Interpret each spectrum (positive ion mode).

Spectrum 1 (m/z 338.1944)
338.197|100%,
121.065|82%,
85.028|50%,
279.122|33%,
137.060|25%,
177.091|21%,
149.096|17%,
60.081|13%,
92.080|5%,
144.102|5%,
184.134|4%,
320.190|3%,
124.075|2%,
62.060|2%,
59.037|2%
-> Best ion formula, uncertain: C18H28NO5+. Observed at 651 s.
Fragment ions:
- m/z 338.197 C18H28NO5+ precursor
- m/z 279.122 C15H19O5+
- m/z 184.134 C10H18NO2+
- m/z 177.091 C11H13O2+
- m/z 149.096 C10H13O+
- m/z 144.102 C7H14NO2+
- m/z 137.060 C8H9O2+
- m/z 121.065 C8H9O+
- m/z 85.028 C4H5O2+
- m/z 60.081 C3H10N+

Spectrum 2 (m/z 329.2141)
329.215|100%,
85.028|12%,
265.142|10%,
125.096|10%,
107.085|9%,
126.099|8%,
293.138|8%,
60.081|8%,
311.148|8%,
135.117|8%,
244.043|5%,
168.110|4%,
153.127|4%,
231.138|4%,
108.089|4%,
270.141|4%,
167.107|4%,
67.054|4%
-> Precursor loses C3H9N to 270.141. By mass alone: 167.107 C10H15O2+, 153.127 C10H17O+, 135.117 C10H15+, 125.096 C8H13O+, 107.085 C8H11+, 85.028 C4H5O2+, 67.054 C5H7+, 60.081 C3H10N+. Often a marker: 85.028 (the acylcarnitine marker); isomers are possible. Observed at 653 s.

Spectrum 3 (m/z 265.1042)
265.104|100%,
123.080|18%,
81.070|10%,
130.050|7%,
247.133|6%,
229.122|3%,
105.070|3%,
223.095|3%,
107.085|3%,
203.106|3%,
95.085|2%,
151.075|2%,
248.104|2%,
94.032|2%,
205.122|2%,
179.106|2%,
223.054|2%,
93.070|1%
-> Best ion formula, uncertain: C12H18NaO5+. Another ion of the same compound would help confirm this. Observed at 654 s.
Fragment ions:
- m/z 265.104 C12H18NaO5+ precursor
- m/z 223.095 C12H15O4+
- m/z 179.106 C11H15O2+
- m/z 151.075 C9H11O2+
- m/z 123.080 C8H11O+
- m/z 107.085 C8H11+
- m/z 105.070 C8H9+
- m/z 95.085 C7H11+
- m/z 93.070 C7H9+
- m/z 81.070 C6H9+

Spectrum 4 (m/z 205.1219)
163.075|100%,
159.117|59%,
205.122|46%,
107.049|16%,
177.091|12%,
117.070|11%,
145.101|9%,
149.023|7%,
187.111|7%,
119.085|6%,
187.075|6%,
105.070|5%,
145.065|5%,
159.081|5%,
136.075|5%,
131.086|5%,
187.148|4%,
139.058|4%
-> [M+H-H2O]+ of C13H18O3; probably 2-Hydroxyibuprofen, CC(C(=O)O)c1ccc(CC(C)(C)O)cc1 or a near isomer. Likely class: Phenylpropanoic acids. Observed at 659 s.
Chance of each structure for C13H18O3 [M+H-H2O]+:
- 2-Hydroxyibuprofen, CC(C(=O)O)c1ccc(CC(C)(C)O)cc1, p=45%
- 1-Hydroxyibuprofen, CC(C(=O)O)c1ccc(C(O)C(C)C)cc1, p=3%
- something else, p=52%
Fragment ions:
- m/z 205.122 C13H17O2+ precursor
- m/z 187.111 C13H15O+
- m/z 177.091 C11H13O2+
- m/z 163.075 C10H11O2+
- m/z 159.117 C12H15+
- m/z 159.081 C11H11O+
- m/z 145.101 C11H13+
- m/z 145.065 C10H9O+
- m/z 131.086 C10H11+
- m/z 119.085 C9H11+
- m/z 117.070 C9H9+
- m/z 107.049 C7H7O+
- m/z 105.070 C8H9+

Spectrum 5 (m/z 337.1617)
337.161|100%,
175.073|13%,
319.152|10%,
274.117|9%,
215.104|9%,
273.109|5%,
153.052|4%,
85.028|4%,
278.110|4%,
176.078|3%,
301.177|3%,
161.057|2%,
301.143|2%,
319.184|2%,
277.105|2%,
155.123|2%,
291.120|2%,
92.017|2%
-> Best ion formula, uncertain: C16H26NaO6+. Observed at 659 s.
Fragment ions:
- m/z 337.161 C16H26NaO6+ precursor
- m/z 319.152 C16H24NaO5+
- m/z 291.120 C14H20NaO5+
- m/z 277.105 C13H18NaO5+
- m/z 215.104 C12H16NaO2+
- m/z 175.073 C9H12NaO2+
- m/z 161.057 C8H10NaO2+
- m/z 153.052 C6H10NaO3+
- m/z 85.028 C4H5O2+

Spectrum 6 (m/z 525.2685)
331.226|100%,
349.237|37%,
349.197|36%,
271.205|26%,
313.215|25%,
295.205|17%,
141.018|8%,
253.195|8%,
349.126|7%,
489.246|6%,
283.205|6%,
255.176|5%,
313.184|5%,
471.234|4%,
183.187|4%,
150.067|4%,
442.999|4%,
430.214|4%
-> Likely formula C27H40O10 ([M+H]+, ion C27H41O10+). Likely class: Steroids and steroid derivatives. Observed at 661 s.
Chance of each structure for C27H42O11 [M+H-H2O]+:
- Cortolone-3-glucuronide, CC12CC(OC3OC(C(=O)O)C(O)C(O)C3O)CCC1CCC1C2C(=O)CC2(C)C1CCC2(O)C(O)CO, p=10%
- something else, p=90%
Fragment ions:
- m/z 489.246 C27H37O8+
- m/z 349.237 C21H33O4+
- m/z 331.226 C21H31O3+
- m/z 313.215 C21H29O2+
- m/z 295.205 C21H27O+
- m/z 283.205 C20H27O+
- m/z 271.205 C19H27O+
- m/z 253.195 C19H25+
- m/z 141.018 C6H5O4+

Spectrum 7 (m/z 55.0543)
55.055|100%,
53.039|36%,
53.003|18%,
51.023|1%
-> Ion formula C4H7+; adduct and structure open. Possibly formed in the source. Observed at 663 s.

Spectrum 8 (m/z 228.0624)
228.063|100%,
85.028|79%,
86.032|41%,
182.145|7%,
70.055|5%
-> Tentatively N-Cinnamoylglycine, O=C(O)CNC(=O)C=Cc1ccccc1 (C11H11NO3, [M+Na]+). Another ion of the same compound would help confirm this. Observed at 664 s.
Fragment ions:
- m/z 228.063 C11H11NNaO3+ precursor
- m/z 85.028 C4H5O2+

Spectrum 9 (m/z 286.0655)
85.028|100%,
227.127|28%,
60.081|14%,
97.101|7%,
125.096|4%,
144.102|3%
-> By mass alone: 85.028 C4H5O2+, 60.081 C3H10N+. Often a marker: 85.028 (the acylcarnitine marker); isomers are possible. Observed at 667 s.

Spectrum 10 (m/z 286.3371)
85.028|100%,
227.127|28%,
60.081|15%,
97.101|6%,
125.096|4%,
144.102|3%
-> By mass alone: 85.028 C4H5O2+, 60.081 C3H10N+. Often a marker: 85.028 (the acylcarnitine marker); isomers are possible. Observed at 668 s.

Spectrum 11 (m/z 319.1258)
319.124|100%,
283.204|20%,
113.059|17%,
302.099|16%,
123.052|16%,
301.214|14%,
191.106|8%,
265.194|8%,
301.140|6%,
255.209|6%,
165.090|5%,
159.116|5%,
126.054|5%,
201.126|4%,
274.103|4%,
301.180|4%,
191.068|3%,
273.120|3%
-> Precursor loses NH3 to 302.099, CH2O2 to 273.120. By mass alone: 113.059 C6H9O2+. Observed at 673 s.

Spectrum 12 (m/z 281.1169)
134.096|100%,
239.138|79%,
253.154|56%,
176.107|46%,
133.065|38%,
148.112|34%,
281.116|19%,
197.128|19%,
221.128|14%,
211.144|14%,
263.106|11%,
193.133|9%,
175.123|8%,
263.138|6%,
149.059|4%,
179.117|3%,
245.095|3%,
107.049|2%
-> Ion formula C18H17O3+; adduct and structure open. A better scan would help confirm this. Some main peaks are unassigned, so the spectrum may be mixed. Observed at 673 s.

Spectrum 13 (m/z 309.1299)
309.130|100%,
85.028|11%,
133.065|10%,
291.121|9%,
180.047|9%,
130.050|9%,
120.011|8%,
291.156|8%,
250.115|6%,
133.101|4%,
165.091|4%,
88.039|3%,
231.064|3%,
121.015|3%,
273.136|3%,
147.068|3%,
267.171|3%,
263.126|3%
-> Precursor loses CH2O2 to 263.126. By mass alone: 133.101 C10H13+, 130.050 C5H8NO3+, 88.039 C3H6NO2+, 85.028 C4H5O2+. Observed at 674 s.

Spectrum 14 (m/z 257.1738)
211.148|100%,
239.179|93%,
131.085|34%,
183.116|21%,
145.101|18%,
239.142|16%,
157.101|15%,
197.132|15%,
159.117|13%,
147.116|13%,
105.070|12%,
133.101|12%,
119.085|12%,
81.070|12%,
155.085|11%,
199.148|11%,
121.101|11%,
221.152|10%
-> Ion formula C14H25O4+; adduct and structure open. Another ion of the same compound would help confirm this. Observed at 674 s.

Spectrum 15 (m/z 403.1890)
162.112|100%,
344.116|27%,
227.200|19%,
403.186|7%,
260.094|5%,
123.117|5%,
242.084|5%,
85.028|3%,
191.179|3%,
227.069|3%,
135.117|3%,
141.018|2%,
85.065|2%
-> Precursor loses C3H9N to 344.116. Tentative formulas, best first: C18H31N2O6S+, score 0.57. The first would be C18H30N2O6S as [M+H]+. If C18H31N2O6S+: assigned ions: 344.116 C15H22NO6S+, 260.094 C11H18NO4S+, 242.084 C11H16NO3S+, 227.200 C14H27O2+, 162.112 C7H16NO3+, 123.117 C9H15+. Observed at 674 s.

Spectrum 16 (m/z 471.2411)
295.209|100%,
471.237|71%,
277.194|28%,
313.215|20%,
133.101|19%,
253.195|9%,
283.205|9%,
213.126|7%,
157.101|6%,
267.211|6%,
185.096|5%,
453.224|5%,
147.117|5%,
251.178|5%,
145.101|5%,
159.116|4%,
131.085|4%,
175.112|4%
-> Precursor loses C6H8O6 to 295.209. By mass alone: 157.101 C12H13+, 147.117 C11H15+, 133.101 C10H13+. Tentative formulas, best first: C25H35N4O3S+, score 0.14. Observed at 675 s.

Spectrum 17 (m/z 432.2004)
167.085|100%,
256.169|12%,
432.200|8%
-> Likely Diphenhydramine N-glucuronide, C[N+](C)(CCOC(c1ccccc1)c1ccccc1)C1OC(C(=O)O)C(O)C(O)C1O (C23H30NO7, [M]+). Likely class: Organooxygen compounds. Observed at 676 s.
Chance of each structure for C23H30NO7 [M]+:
- Diphenhydramine N-glucuronide, C[N+](C)(CCOC(c1ccccc1)c1ccccc1)C1OC(C(=O)O)C(O)C(O)C1O, p=78%
- something else, p=22%
Fragment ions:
- m/z 432.200 C23H30NO7+ precursor
- m/z 256.169 C17H22NO+
- m/z 167.085 C13H11+ (piece *C(c1ccccc1)c1ccccc1)

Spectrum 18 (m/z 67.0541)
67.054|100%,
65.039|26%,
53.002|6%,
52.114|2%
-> Best ion formula, uncertain: C5H7+. Possibly formed in the source. Observed at 676 s.

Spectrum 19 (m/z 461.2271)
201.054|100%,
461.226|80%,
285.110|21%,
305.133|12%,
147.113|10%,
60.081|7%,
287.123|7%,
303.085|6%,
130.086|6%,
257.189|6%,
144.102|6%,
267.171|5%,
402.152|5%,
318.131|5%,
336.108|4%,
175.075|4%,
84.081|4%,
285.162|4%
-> By mass alone: 147.113 C6H15N2O2+, 144.102 C7H14NO2+, 130.086 C6H12NO2+, 60.081 C3H10N+. Observed at 680 s.

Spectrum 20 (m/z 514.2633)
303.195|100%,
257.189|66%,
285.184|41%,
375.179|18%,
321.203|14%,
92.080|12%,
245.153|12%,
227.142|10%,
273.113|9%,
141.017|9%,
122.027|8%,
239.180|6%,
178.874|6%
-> Likely formula C25H36O10 ([M+NH4]+, ion C25H40NO10+). Another ion of the same compound would help confirm this. Observed at 681 s.
Fragment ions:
- m/z 303.195 C19H27O3+
- m/z 285.184 C19H25O2+
- m/z 273.113 C16H17O4+
- m/z 245.153 C16H21O2+
- m/z 239.180 C18H23+
- m/z 227.142 C16H19O+
- m/z 141.017 C6H5O4+

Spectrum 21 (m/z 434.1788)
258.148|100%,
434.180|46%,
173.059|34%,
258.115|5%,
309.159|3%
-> Precursor loses C6H8O6 to 258.148. Observed at 682 s.

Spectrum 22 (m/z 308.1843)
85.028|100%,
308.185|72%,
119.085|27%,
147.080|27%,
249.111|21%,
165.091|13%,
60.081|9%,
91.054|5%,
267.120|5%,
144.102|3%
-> Best ion formula, uncertain: C17H26NO4+. Observed at 682 s.
Fragment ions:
- m/z 308.185 C17H26NO4+ precursor
- m/z 249.111 C14H17O4+
- m/z 165.091 C10H13O2+
- m/z 147.080 C10H11O+
- m/z 119.085 C9H11+
- m/z 91.054 C7H7+
- m/z 85.028 C4H5O2+
- m/z 60.081 C3H10N+

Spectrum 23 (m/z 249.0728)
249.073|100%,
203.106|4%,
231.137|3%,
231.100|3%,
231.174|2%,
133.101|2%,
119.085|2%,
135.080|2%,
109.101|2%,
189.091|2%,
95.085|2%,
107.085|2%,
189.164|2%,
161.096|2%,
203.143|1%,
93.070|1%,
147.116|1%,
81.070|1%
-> Ion formula C11H14NaO5+; adduct and structure open. Another ion of the same compound would help confirm this. Observed at 683 s.

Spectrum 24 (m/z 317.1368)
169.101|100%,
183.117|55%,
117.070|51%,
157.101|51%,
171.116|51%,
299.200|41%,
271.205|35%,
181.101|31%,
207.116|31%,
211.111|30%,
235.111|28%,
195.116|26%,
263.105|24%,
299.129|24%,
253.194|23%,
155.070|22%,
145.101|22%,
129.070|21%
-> Precursor loses 3 H2O to 263.105. Tentative formulas, best first: C18H21O5+, score 0.80. If C18H21O5+: main product ions: 263.105 C18H15O2+, 235.111 C17H15O+, 211.111 C15H15O+, 207.116 C16H15+, 195.116 C15H15+, 183.117 C14H15+, 181.101 C14H13+, 171.116 C13H15+, 169.101 C13H13+, 157.101 C12H13+, 155.070 C8H11O3+, 145.101 C11H13+, 129.070 C10H9+, 117.070 C9H9+. Observed at 683 s.

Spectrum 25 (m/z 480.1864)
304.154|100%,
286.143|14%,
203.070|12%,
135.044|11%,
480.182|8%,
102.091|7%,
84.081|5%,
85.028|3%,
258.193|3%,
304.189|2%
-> Likely formula C23H29NO10 ([M+H]+, ion C23H30NO10+). Observed at 684 s.
Fragment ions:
- m/z 480.182 C23H30NO10+ precursor
- m/z 304.154 C17H22NO4+
- m/z 286.143 C17H20NO3+
- m/z 203.070 C12H11O3+
- m/z 135.044 C8H7O2+
- m/z 102.091 C5H12NO+
- m/z 84.081 C5H10N+

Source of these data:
Organism: Homo sapiens
Method: LC-MS/MS positive, data-dependent MS2 setting IE2
Treatment: smokers
Material: urine
Title: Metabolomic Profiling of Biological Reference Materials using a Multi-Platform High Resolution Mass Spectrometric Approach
Tags: Metabolomics, Biofluid
